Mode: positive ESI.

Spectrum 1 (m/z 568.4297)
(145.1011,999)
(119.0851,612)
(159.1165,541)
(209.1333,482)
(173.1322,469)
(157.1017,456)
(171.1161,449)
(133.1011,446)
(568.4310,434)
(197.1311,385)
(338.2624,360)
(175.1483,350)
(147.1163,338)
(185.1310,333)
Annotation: By mass alone: 173.1322 C13H17+, 159.1165 C12H15+, 157.1017 C12H13+, 145.1011 C11H13+, 133.1011 C10H13+, 119.0851 C9H11+. Retention 582 s.

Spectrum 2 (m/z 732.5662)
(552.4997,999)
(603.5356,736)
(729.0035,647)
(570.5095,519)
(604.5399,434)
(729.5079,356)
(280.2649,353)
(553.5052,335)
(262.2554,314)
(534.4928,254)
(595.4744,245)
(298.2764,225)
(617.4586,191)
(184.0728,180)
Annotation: A weak lead: HexCer 34:1;O4, C40H77NO10, [M+H]+. Retention 582 s.
Fragment ions: 280.2649 C18H34NO+; 552.4997 C34H66NO4+ (C6H12O6 lost); 570.5095 C34H68NO5+ (C6H10O5 lost); 595.4744 C32H67O9+ (C8H11NO lost); 603.5356 C39H71O4+ (CH7NO6 lost); 617.4586 C34H65O9+ (C6H13NO lost)

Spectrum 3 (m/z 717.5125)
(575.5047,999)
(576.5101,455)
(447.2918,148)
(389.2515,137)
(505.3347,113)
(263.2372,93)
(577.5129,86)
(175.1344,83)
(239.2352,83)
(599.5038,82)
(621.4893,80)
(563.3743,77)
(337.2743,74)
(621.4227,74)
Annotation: Ion formula probably C39H74O9P+. A better scan would help confirm this. Retention 584 s.
Ranked candidates for C39H73O9P [M+H]+: Phosphatidyl ethanol, CCCCCCC=CCCCCCCCC(=O)OC(COC(=O)CCCCCCCC=CCCCCCCCC)COP(=O)(O)OCCO (0.16); CCCCCCC=CCCCCCCCCCC(=O)OC(COC(=O)CCCCCCCC=CCCCCCC)COP(=O)(O)OCCO (0.14); something else (0.70)
Fragment ions: 239.2352 C16H31O+; 263.2372 C18H31O+; 337.2743 C21H37O3+; 563.3743 C29H56O8P+ (C10H18O lost); 575.5047 C37H67O4+ (C2H7O5P lost); 621.4227 C36H62O6P+ (C3H12O3 lost)

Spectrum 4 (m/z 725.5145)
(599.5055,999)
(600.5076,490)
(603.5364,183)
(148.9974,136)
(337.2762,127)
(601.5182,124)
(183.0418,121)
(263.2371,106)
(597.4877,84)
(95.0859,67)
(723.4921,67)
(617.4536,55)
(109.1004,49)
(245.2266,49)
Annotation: Likely formula C41H73O8P ([M+H]+, ion C41H74O8P+). Retention 594 s.
Ranked candidates for C41H73O8P [M+H]+: CCCCCC=CCC=CCCCCCCCC(=O)OCC(COP(=O)(O)OCC)OC(=O)CCCCCCCC=CCC=CCCCCC (0.30); CCC=CCC=CCC=CCCCCCCCCCC(=O)OC(COC(=O)CCCCCCCC=CCCCCCC)COP(=O)(O)OCC (0.09); something else (0.61)
Fragment ions: 95.0859 C7H11+; 109.1004 C8H13+; 183.0418 C5H12O5P+; 245.2266 C18H29+; 263.2371 C18H31O+; 337.2762 C21H37O3+; 599.5055 C39H67O4+ (C2H7O4P lost); 601.5182 C39H69O4+ (C2H5O4P lost); 603.5364 C39H71O4+ (C2H3O4P lost)

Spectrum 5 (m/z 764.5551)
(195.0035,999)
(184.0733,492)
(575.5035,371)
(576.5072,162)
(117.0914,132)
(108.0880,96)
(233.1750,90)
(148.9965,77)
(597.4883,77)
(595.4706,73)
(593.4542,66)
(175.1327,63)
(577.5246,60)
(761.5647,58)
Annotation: Likely formula C44H78NO7P ([M+H]+, ion C44H79NO7P+). A better scan would help confirm this. Retention 609 s.
Fragment ions: 117.0914 C6H13O2+; 175.1327 C9H19O3+; 184.0733 C5H15NO4P+; 195.0035 C5H8O6P+; 233.1750 C12H25O4+; 575.5035 C37H67O4+ (C7H12NO3P lost); 593.4542 C32H66O7P+ (C12H13N lost)

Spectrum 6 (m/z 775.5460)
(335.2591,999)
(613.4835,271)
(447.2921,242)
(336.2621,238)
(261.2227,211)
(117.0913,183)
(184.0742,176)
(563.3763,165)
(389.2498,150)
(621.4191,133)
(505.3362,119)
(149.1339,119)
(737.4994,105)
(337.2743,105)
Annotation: Likely formula C42H79O10P ([M+H]+, ion C42H80O10P+). A better scan would help confirm this. Retention 610 s.
Fragment ions: 117.0913 C6H13O2+; 261.2227 C18H29O+; 335.2591 C21H35O3+; 337.2743 C21H37O3+

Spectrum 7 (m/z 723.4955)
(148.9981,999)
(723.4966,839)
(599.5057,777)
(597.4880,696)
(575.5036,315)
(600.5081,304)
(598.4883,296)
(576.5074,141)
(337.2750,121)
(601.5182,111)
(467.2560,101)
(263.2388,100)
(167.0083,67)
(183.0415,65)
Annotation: Tentatively CCCCCC=CCC=CCCCCCCCC(=O)OCC(COP(=O)(O)OCC)OC(=O)CCCCCCCCCCCCCCC or a related isomer (C39H73O8P, [M+Na]+). Another ion of the same compound would help confirm this. Retention 615 s.
Fragment ions: 167.0083 C2H9NaO5P+; 263.2388 C18H31O+; 337.2750 C21H37O3+; 467.2560 C23H41NaO6P+; 601.5182 C37H70NaO4+ (C2H3O4P lost); 723.4966 precursor

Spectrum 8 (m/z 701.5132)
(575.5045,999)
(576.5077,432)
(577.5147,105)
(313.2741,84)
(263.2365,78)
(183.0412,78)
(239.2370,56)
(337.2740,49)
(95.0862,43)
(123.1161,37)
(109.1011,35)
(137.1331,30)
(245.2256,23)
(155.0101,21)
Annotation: Tentatively 1-palmitoyl-2-linoleoyl-glycero-3-phosphoethanol, CCCCCC=CCC=CCCCCCCCC(=O)OC(COC(=O)CCCCCCCCCCCCCCC)COP(=O)(O)OCC or a related isomer (C39H73O8P, [M+H]+). Retention 618 s.
Ranked candidates for C39H73O8P [M+H]+: 1-palmitoyl-2-linoleoyl-glycero-3-phosphoethanol, CCCCCC=CCC=CCCCCCCCC(=O)OC(COC(=O)CCCCCCCCCCCCCCC)COP(=O)(O)OCC (0.56); CCCCCC=CCC=CCCCCCCCC(=O)OCC(COP(=O)(O)OCC)OC(=O)CCCCCCCCCCCCCCC (0.13); CCCCCC=CCC=CCCCCCCCC(=O)OC(COC(=O)C(C)CCCCCCCCCCCCC)COP(=O)(O)OCC (0.03); something else (0.28)
Fragment ions: 95.0862 C7H11+; 183.0412 C5H12O5P+; 239.2370 C16H31O+; 263.2365 C18H31O+; 313.2741 C19H37O3+; 337.2740 C21H37O3+; 575.5045 C37H67O4+ (C2H7O4P lost)

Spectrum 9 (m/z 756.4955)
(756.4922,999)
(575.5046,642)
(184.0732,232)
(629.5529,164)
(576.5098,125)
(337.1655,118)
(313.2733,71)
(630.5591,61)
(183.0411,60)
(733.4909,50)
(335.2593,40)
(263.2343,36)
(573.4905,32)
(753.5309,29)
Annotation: Likely the lipid PC 36:8 (C44H72NO8P, [M+H-H2O]+). A better scan would help confirm this. Retention 619 s.
Fragment ions: 183.0411 C5H12O5P+; 184.0732 C5H15NO4P+; 263.2343 C18H31O+; 313.2733 C19H37O3+; 335.2593 C21H35O3+; 575.5046 C37H67O4+ (C7H4NO3P lost); 756.4922 precursor

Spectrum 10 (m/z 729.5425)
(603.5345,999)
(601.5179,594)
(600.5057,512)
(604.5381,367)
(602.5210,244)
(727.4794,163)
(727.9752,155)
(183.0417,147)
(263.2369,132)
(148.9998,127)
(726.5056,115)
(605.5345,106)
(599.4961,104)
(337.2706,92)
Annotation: Tentatively CCCCCC=CCC=CCCCCCCCC(=O)OC(COC(=O)CCCCCCCCCCCCCCCCC)COP(=O)(O)OCC or a related isomer (C41H77O8P, [M+H]+). Retention 619 s.
Ranked candidates for C41H77O8P [M+H]+: CCCCCC=CCC=CCCCCCCCC(=O)OC(COC(=O)CCCCCCCCCCCCCCCCC)COP(=O)(O)OCC (0.62); something else (0.38)
Fragment ions: 148.9998 C4H6O4P+; 183.0417 C5H12O5P+; 263.2369 C18H31O+; 337.2706 C21H37O3+; 601.5179 C39H69O4+ (C2H9O4P lost); 603.5345 C39H71O4+ (C2H7O4P lost)

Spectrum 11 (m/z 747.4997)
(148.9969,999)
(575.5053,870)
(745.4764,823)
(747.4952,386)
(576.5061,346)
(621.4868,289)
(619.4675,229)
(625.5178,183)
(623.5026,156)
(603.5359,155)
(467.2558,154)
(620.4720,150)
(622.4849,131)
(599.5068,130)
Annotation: Tentatively CCCCCC=CCC=CCCCCCCCC(=O)OCC(COP(=O)(O)OCC)OC(=O)CCCCCCCC=CCC=CCCCCC or a related isomer (C41H73O8P, [M+Na]+). Retention 621 s.
Ranked candidates for C41H73O8P [M+Na]+: CCCCCC=CCC=CCCCCCCCC(=O)OCC(COP(=O)(O)OCC)OC(=O)CCCCCCCC=CCC=CCCCCC (0.43); something else (0.57)
Fragment ions: 148.9969 C2H7NaO4P+; 575.5053 C37H67O4+ (C4H6NaO4P lost); 599.5068 C39H67O4+ (C2H6NaO4P lost); 623.5026 C39H68NaO4+ (C2H5O4P lost); 625.5178 C39H70NaO4+ (C2H3O4P lost); 747.4952 precursor

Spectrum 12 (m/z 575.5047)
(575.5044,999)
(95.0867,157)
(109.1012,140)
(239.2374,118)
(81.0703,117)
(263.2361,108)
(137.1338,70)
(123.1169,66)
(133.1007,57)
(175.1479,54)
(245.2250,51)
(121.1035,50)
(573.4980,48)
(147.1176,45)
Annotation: Likely formula C37H68O5 ([M+H-H2O]+, ion C37H67O4+). Retention 626 s.
Fragment ions: 81.0703 C6H9+; 95.0867 C7H11+; 109.1012 C8H13+; 123.1169 C9H15+; 133.1007 C10H13+; 147.1176 C11H15+; 175.1479 C13H19+; 239.2374 C16H31O+; 245.2250 C18H29+; 263.2361 C18H31O+

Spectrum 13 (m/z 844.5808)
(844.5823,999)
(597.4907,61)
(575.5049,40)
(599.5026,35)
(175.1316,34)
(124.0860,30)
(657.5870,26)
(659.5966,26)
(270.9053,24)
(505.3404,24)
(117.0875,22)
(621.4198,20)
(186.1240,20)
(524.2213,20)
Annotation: Ion formula probably C49H83NO8P+. A better scan would help confirm this. Retention 634 s.
Fragment ions: 175.1316 C9H19O3+; 505.3404 C30H50O4P+; 575.5049 C37H67O4+; 597.4907 C39H65O4+; 599.5026 C39H67O4+; 659.5966 C43H79O4+ (C6H4NO4P lost); 844.5823 precursor

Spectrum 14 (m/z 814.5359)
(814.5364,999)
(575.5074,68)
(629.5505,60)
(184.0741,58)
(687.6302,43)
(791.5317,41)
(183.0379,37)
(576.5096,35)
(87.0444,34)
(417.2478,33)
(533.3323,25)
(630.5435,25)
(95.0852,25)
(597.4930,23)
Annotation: Ion formula probably C47H77NO8P+. A better scan would help confirm this. Retention 639 s.

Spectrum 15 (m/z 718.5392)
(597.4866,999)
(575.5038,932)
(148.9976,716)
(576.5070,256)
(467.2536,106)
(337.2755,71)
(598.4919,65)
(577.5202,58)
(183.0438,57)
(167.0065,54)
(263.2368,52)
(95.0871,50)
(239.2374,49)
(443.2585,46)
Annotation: Tentatively 1-palmitoyl-2-linoleoyl-glycero-3-phosphoethanol, CCCCCC=CCC=CCCCCCCCC(=O)OC(COC(=O)CCCCCCCCCCCCCCC)COP(=O)(O)OCC or a related isomer (C39H73O8P, [M+NH4]+). Likely class: Glycerophospholipids. Retention 640 s.
Ranked candidates for C39H73O8P [M+NH4]+: 1-palmitoyl-2-linoleoyl-glycero-3-phosphoethanol, CCCCCC=CCC=CCCCCCCCC(=O)OC(COC(=O)CCCCCCCCCCCCCCC)COP(=O)(O)OCC (0.69); CCCCCC=CCC=CCCCCCCCC(=O)OCC(COP(=O)(O)OCC)OC(=O)CCCCCCCCCCCCCCC (0.08); something else (0.23)
Fragment ions: 183.0438 C12H7O2+; 239.2374 C16H31O+; 263.2368 C18H31O+; 575.5038 C37H67O4+ (C2H10NO4P lost); 577.5202 C37H69O4+ (C2H8NO4P lost); 597.4866 C32H70O7P+ (C7H7NO lost)

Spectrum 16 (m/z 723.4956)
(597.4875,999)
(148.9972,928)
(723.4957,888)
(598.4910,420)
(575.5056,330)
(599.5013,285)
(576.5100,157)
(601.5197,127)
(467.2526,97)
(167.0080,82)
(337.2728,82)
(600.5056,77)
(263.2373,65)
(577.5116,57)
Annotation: Tentatively CCCCCC=CCC=CCCCCCCCC(=O)OCC(COP(=O)(O)OCC)OC(=O)CCCCCCCCCCCCCCC or a related isomer (C39H73O8P, [M+Na]+). Retention 651 s.
Ranked candidates for C39H73O8P [M+Na]+: 1-palmitoyl-2-linoleoyl-glycero-3-phosphoethanol, CCCCCC=CCC=CCCCCCCCC(=O)OC(COC(=O)CCCCCCCCCCCCCCC)COP(=O)(O)OCC (0.30); CCCCCC=CCC=CCCCCCCCC(=O)OCC(COP(=O)(O)OCC)OC(=O)CCCCCCCCCCCCCCC (0.20); CCCCCC=CCC=CCCCCCCCC(=O)OC(COC(=O)C(C)CCCCCCCCCCCCC)COP(=O)(O)OCC (0.04); something else (0.46)
Fragment ions: 148.9972 C2H7NaO4P+; 167.0080 C2H9NaO5P+; 263.2373 C18H31O+; 467.2526 C23H41NaO6P+; 575.5056 C37H67O4+ (C2H6NaO4P lost); 599.5013 C37H68NaO4+ (C2H5O4P lost); 601.5197 C37H70NaO4+ (C2H3O4P lost); 723.4957 precursor

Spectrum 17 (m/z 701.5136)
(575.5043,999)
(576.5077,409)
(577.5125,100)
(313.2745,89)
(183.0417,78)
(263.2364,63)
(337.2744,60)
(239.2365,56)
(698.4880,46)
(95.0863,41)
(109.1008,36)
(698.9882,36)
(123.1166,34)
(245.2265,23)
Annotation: Tentatively 1-palmitoyl-2-linoleoyl-glycero-3-phosphoethanol, CCCCCC=CCC=CCCCCCCCC(=O)OC(COC(=O)CCCCCCCCCCCCCCC)COP(=O)(O)OCC or a related isomer (C39H73O8P, [M+H]+). Likely class: Glycerophospholipids. Retention 652 s.
Ranked candidates for C39H73O8P [M+H]+: 1-palmitoyl-2-linoleoyl-glycero-3-phosphoethanol, CCCCCC=CCC=CCCCCCCCC(=O)OC(COC(=O)CCCCCCCCCCCCCCC)COP(=O)(O)OCC (0.56); CCCCCC=CCC=CCCCCCCCC(=O)OCC(COP(=O)(O)OCC)OC(=O)CCCCCCCCCCCCCCC (0.13); CCCCCC=CCC=CCCCCCCCC(=O)OC(COC(=O)C(C)CCCCCCCCCCCCC)COP(=O)(O)OCC (0.03); something else (0.28)
Fragment ions: 95.0863 C7H11+; 183.0417 C5H12O5P+; 239.2365 C16H31O+; 263.2364 C18H31O+; 313.2745 C19H37O3+; 337.2744 C21H37O3+; 575.5043 C37H67O4+ (C2H7O4P lost)

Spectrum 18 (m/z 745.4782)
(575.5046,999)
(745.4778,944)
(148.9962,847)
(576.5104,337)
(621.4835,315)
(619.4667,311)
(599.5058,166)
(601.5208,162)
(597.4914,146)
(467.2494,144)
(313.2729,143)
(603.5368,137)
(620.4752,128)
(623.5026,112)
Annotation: Ion formula probably C41H71NaO8P+. A better scan would help confirm this. Retention 656 s.
Ranked candidates for C41H71O8P [M+Na]+: CCC=CCC=CCC=CCCCCCCCC(=O)OC(COC(=O)CCCCCCCC=CCC=CCCCCC)COP(=O)(O)OCC (0.23); something else (0.77)
Fragment ions: 148.9962 C2H7NaO4P+; 313.2729 C19H37O3+; 467.2494 C23H41NaO6P+; 597.4914 C39H65O4+ (C2H6NaO4P lost); 599.5058 C39H67O4+ (C2H4NaO4P lost); 603.5368 C39H71O4+ (C2NaO4P lost); 621.4835 C39H66NaO4+ (C2H5O4P lost); 623.5026 C39H68NaO4+ (C2H3O4P lost); 745.4778 precursor

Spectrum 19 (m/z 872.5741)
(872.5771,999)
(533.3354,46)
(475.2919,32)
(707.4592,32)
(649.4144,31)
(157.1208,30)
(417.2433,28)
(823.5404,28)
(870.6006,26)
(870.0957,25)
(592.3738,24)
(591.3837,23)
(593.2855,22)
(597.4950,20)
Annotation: Ion formula probably C50H83NO9P+. A better scan would help confirm this. Retention 660 s.
Fragment ions: 157.1208 C9H17O2+; 417.2433 C28H33O3+; 533.3354 C31H50O5P+; 592.3738 C33H55NO6P+; 593.2855 C31H46O9P+; 707.4592 C40H68O8P+ (C10H15NO lost); 872.5771 precursor

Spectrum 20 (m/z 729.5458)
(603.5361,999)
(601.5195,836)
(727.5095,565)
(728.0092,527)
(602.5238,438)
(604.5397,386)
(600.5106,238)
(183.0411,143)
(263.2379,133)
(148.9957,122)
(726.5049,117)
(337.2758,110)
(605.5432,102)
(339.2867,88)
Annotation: Tentatively CCCCCC=CCC=CCCCCCCCC(=O)OC(COC(=O)CCCCCCCCCCCCCCCCC)COP(=O)(O)OCC or a related isomer (C41H77O8P, [M+H]+). Retention 662 s.
Ranked candidates for C41H77O8P [M+H]+: CCCCCC=CCC=CCCCCCCCC(=O)OC(COC(=O)CCCCCCCCCCCCCCCCC)COP(=O)(O)OCC (0.61); something else (0.39)
Fragment ions: 183.0411 C5H12O5P+; 263.2379 C18H31O+; 337.2758 C21H37O3+; 339.2867 C21H39O3+; 601.5195 C39H69O4+ (C2H9O4P lost); 603.5361 C39H71O4+ (C2H7O4P lost)

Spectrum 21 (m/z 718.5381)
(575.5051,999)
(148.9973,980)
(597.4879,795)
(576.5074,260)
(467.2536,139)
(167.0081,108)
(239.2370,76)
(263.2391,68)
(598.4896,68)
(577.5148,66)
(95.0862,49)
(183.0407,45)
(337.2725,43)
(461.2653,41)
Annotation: Tentatively 1-palmitoyl-2-linoleoyl-glycero-3-phosphoethanol, CCCCCC=CCC=CCCCCCCCC(=O)OC(COC(=O)CCCCCCCCCCCCCCC)COP(=O)(O)OCC or a related isomer (C39H73O8P, [M+NH4]+). Likely class: Glycerophospholipids. Retention 668 s.
Ranked candidates for C39H73O8P [M+NH4]+: 1-palmitoyl-2-linoleoyl-glycero-3-phosphoethanol, CCCCCC=CCC=CCCCCCCCC(=O)OC(COC(=O)CCCCCCCCCCCCCCC)COP(=O)(O)OCC (0.70); CCCCCC=CCC=CCCCCCCCC(=O)OCC(COP(=O)(O)OCC)OC(=O)CCCCCCCCCCCCCCC (0.08); something else (0.22)
Fragment ions: 95.0862 C7H11+; 183.0407 C5H12O5P+; 239.2370 C16H31O+; 337.2725 C21H37O3+; 461.2653 C23H42O7P+; 575.5051 C37H67O4+ (C2H10NO4P lost); 577.5148 C37H69O4+ (C2H8NO4P lost); 597.4879 C32H70O7P+ (C7H7NO lost)

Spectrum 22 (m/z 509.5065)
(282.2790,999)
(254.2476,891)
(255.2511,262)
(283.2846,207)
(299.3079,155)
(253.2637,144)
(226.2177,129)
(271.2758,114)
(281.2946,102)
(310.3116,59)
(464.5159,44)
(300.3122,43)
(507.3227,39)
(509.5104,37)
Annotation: Tentatively N-[2-(tetradecanoylamino)ethyl]hexadecanamide, CCCCCCCCCCCCCCCC(=O)NCCNC(=O)CCCCCCCCCCCCC or a related isomer (C32H64N2O2, [M+H]+). Retention 670 s.
Ranked candidates for C32H64N2O2 [M+H]+: N-[2-(tetradecanoylamino)ethyl]hexadecanamide, CCCCCCCCCCCCCCCC(=O)NCCNC(=O)CCCCCCCCCCCCC (0.50); something else (0.50)
Fragment ions: 226.2177 C14H28NO+; 253.2637 C16H33N2+; 254.2476 C16H32NO+; 271.2758 C16H35N2O+; 281.2946 C18H37N2+; 282.2790 C18H36NO+; 299.3079 C18H39N2O+; 310.3116 C20H40NO+ (C12H25NO lost)

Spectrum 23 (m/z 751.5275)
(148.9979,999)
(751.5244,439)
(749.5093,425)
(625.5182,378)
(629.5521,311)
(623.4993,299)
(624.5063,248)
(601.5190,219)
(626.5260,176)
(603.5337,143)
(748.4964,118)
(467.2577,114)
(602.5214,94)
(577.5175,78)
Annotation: Likely formula C41H77O8P ([M+Na]+, ion C41H77NaO8P+). Retention 673 s.
Ranked candidates for C41H77O8P [M+Na]+: CCCCCCCCC=CCCCCCCCC(=O)OCC(COP(=O)(O)OCC)OC(=O)CCCCCCCC=CCCCCCCCC (0.30); CCCCCCCCC=CCCCCCCCC(=O)OCC(COP(=O)(OC)OC)OC(=O)CCCCCCCC=CCCCCCCCC (0.07); something else (0.63)
Fragment ions: 148.9979 C2H7NaO4P+; 629.5521 C39H74NaO4+ (C2H3O4P lost); 751.5244 precursor

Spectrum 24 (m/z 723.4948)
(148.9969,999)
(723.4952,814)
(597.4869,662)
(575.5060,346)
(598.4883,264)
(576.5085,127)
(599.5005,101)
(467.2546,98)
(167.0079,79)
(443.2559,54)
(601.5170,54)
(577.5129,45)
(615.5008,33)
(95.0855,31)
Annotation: Tentatively CCCCCC=CCC=CCCCCCCCC(=O)OCC(COP(=O)(O)OCC)OC(=O)CCCCCCCCCCCCCCC or a related isomer (C39H73O8P, [M+Na]+). Retention 684 s.
Ranked candidates for C39H73O8P [M+Na]+: 1-palmitoyl-2-linoleoyl-glycero-3-phosphoethanol, CCCCCC=CCC=CCCCCCCCC(=O)OC(COC(=O)CCCCCCCCCCCCCCC)COP(=O)(O)OCC (0.30); CCCCCC=CCC=CCCCCCCCC(=O)OCC(COP(=O)(O)OCC)OC(=O)CCCCCCCCCCCCCCC (0.20); CCCCCC=CCC=CCCCCCCCC(=O)OC(COC(=O)C(C)CCCCCCCCCCCCC)COP(=O)(O)OCC (0.04); something else (0.46)
Fragment ions: 148.9969 C2H7NaO4P+; 167.0079 C2H9NaO5P+; 467.2546 C23H41NaO6P+; 575.5060 C37H67O4+ (C2H6NaO4P lost); 599.5005 C37H68NaO4+ (C2H5O4P lost); 601.5170 C37H70NaO4+ (C2H3O4P lost); 723.4952 precursor

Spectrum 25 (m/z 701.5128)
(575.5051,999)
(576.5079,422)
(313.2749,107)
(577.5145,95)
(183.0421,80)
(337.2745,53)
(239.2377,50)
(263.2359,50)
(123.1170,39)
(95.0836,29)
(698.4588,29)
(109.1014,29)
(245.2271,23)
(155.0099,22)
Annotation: Tentatively 1-palmitoyl-2-linoleoyl-glycero-3-phosphoethanol, CCCCCC=CCC=CCCCCCCCC(=O)OC(COC(=O)CCCCCCCCCCCCCCC)COP(=O)(O)OCC or a related isomer (C39H73O8P, [M+H]+). Retention 684 s.
Ranked candidates for C39H73O8P [M+H]+: 1-palmitoyl-2-linoleoyl-glycero-3-phosphoethanol, CCCCCC=CCC=CCCCCCCCC(=O)OC(COC(=O)CCCCCCCCCCCCCCC)COP(=O)(O)OCC (0.55); CCCCCC=CCC=CCCCCCCCC(=O)OCC(COP(=O)(O)OCC)OC(=O)CCCCCCCCCCCCCCC (0.13); CCCCCC=CCC=CCCCCCCCC(=O)OC(COC(=O)C(C)CCCCCCCCCCCCC)COP(=O)(O)OCC (0.03); something else (0.29)
Fragment ions: 183.0421 C5H12O5P+; 239.2377 C16H31O+; 263.2359 C18H31O+; 313.2749 C19H37O3+; 337.2745 C21H37O3+; 575.5051 C37H67O4+ (C2H7O4P lost)

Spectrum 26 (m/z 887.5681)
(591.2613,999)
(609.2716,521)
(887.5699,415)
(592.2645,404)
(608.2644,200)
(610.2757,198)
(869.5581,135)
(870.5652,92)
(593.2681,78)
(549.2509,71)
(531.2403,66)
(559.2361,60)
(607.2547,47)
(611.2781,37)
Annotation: Ion formula probably C55H75N4O6+. The call may need more than this one scan. Retention 692 s.
Ranked candidates for C55H74N4O6 [M+H]+: Bacteriochlorophyll B, CC=C1c2cc3[nH]c4c(c3C)C(=O)C(C(=O)OC)c4c3nc(cc4[nH]c(cc(n2)C1C)c(C(C)=O)c4C)C(C)C3CCC(=O)OCC=C(C)CCCC(C)CCCC(C)CCCC(C)C (0.10); C=Cc1c2[nH]c(c1C)C=C1NC(=C3c4[nH]c(c(C)c4C(=O)C3C(=O)OC)C=c3[nH]c(c(C=O)c3CC)=C2)C(CCC(=O)OCC=C(C)CCCC(C)CCCC(C)CCCC(C)C)C1C (0.03); something else (0.87)
Fragment ions: 531.2403 C33H31N4O3+; 549.2509 C33H33N4O4+; 559.2361 C34H31N4O4+; 591.2613 C35H35N4O5+; 607.2547 C35H35N4O6+; 609.2716 C35H37N4O6+; 869.5581 C55H73N4O5+ (H2O lost); 887.5699 precursor

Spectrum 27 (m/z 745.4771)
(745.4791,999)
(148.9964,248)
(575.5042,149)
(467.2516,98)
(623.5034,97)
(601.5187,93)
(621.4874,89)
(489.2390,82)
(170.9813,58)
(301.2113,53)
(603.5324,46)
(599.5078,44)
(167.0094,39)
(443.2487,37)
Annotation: Likely formula C41H71O8P ([M+Na]+, ion C41H71NaO8P+). Likely class: Glycerophospholipids. A better scan would help confirm this. Retention 694 s.
Ranked candidates for C41H71O8P [M+Na]+: CCC=CCC=CCC=CCCCCCCCC(=O)OC(COC(=O)CCCCCCCC=CCC=CCCCCC)COP(=O)(O)OCC (0.30); something else (0.70)
Fragment ions: 148.9964 C2H7NaO4P+; 170.9813 C4H5NaO4P+; 301.2113 C18H30NaO2+; 443.2487 C21H41NaO6P+; 489.2390 C25H39NaO6P+; 599.5078 C39H67O4+ (C2H4NaO4P lost); 603.5324 C39H71O4+ (C2NaO4P lost); 621.4874 C39H66NaO4+ (C2H5O4P lost); 623.5034 C39H68NaO4+ (C2H3O4P lost); 745.4791 precursor

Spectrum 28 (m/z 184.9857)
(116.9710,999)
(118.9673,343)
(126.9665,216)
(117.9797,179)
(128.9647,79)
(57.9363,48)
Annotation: Reads as inorganic or metal-containing ion. Retention 701 s.

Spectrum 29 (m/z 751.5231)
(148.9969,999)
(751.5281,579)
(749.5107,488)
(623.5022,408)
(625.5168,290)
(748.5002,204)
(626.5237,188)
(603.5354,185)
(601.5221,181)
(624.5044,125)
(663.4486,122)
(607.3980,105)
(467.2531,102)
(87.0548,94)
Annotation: Likely formula C41H77O8P ([M+Na]+, ion C41H77NaO8P+). Retention 711 s.
Ranked candidates for C41H77O8P [M+Na]+: CCCCCCCCC=CCCCCCCCC(=O)OCC(COP(=O)(O)OCC)OC(=O)CCCCCCCC=CCCCCCCCC (0.30); CCCCCCCCC=CCCCCCCCC(=O)OCC(COP(=O)(OC)OC)OC(=O)CCCCCCCC=CCCCCCCCC (0.07); something else (0.63)
Fragment ions: 148.9969 C2H7NaO4P+; 467.2531 C23H41NaO6P+; 601.5221 C39H69O4+ (C2H8NaO4P lost); 751.5281 precursor

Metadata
Source given for the study: food metagenome
MS platform: maXis
Study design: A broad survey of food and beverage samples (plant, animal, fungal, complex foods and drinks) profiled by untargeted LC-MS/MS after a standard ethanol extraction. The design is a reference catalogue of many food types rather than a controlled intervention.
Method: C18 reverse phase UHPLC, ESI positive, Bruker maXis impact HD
Food category: food_source_plant
Extract: ethanol-water (19:1)
Setting: solid material, frozen
Material: Cilantro_raw
Study: GFOP - Food - Beverage - Data set 1
Accession: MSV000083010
